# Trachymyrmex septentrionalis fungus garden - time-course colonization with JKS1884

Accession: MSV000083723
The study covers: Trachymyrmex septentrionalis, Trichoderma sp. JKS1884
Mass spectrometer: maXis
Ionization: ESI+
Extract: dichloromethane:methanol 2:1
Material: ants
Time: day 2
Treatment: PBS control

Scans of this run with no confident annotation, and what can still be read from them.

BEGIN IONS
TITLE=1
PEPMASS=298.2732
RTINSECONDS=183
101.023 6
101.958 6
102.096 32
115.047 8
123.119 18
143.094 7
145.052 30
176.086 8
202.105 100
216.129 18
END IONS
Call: Best ion formula, uncertain: C18H36NO2+. Much of the strong signal is not assigned to this ion.

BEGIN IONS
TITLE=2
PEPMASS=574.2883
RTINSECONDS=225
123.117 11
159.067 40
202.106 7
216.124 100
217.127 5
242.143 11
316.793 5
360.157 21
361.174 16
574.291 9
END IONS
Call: Best ion formula, uncertain: C27H44NO12+. A better scan would help confirm this.
Annotated peaks: 123.117 = C9H15+; 159.067 = C7H11O4+; 216.124 = C10H18NO4+; 574.291 = C27H44NO12+ (precursor)

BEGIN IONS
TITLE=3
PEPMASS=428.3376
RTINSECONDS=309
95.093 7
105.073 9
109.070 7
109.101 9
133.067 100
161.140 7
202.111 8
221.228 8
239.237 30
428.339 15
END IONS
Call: By mass alone: 161.140 C6H17N4O+.

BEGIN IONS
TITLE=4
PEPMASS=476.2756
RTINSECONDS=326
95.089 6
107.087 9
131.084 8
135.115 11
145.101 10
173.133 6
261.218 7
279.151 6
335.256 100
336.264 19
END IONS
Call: Best ion formula, uncertain: C23H43NO7P+. A better scan would help confirm this.

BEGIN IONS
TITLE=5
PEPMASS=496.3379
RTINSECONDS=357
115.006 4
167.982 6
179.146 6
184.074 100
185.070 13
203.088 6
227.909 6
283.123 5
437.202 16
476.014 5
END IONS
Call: Best ion formula, uncertain: C24H51NO7P+.
Annotated peaks: 184.074 = C5H15NO4P+; 185.070 = C8H11NO4+•

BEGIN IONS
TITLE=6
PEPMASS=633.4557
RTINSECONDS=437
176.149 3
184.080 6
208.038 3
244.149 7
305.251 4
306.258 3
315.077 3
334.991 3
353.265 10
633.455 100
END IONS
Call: Best ion formula, uncertain: C32H66NaO10+. This ion alone may not settle the call.

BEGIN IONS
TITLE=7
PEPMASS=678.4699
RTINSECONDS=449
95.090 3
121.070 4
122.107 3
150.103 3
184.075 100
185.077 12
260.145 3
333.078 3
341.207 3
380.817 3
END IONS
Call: Best ion formula, uncertain: C35H69NO9P+. Likely class: Glycerophospholipids.
Annotated peaks: 184.075 = C5H15NO4P+

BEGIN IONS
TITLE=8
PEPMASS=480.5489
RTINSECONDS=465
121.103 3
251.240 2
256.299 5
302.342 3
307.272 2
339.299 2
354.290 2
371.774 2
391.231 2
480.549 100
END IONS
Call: Best ion formula, uncertain: C33H70N+.

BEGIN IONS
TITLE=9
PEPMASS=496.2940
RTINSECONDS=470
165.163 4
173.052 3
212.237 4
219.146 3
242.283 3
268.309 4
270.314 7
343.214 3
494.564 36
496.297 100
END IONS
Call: Best ion formula, uncertain: C28H44NNaO3P+. This ion alone may not settle the call.

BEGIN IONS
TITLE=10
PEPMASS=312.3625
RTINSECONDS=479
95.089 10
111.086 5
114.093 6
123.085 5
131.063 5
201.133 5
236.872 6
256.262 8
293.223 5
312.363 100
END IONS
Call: Best ion formula, uncertain: C21H46N+. A better scan would help confirm this.

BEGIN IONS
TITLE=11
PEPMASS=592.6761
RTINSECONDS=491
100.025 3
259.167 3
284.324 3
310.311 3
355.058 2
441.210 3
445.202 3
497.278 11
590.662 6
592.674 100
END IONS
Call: Ion formula C41H86N+; adduct and structure open. A better scan would help confirm this.

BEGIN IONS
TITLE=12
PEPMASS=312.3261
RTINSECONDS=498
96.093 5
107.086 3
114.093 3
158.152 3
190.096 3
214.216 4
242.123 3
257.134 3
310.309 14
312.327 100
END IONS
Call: Best ion formula, uncertain: C20H42NO+. A better scan would help confirm this.

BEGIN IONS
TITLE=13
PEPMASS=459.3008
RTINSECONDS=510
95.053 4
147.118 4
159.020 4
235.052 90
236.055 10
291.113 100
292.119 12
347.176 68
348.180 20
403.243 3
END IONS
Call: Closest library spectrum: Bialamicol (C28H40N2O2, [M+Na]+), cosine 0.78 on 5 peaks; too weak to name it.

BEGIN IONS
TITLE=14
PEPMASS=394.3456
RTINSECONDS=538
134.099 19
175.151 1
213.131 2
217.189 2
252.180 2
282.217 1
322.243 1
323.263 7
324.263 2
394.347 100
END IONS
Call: Best ion formula, uncertain: C28H44N+.

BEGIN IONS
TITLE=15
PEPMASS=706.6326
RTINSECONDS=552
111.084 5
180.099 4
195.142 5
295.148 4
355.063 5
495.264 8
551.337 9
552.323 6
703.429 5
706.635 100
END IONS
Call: Ion formula C42H85NNaO5+; adduct and structure open. This ion alone may not settle the call.
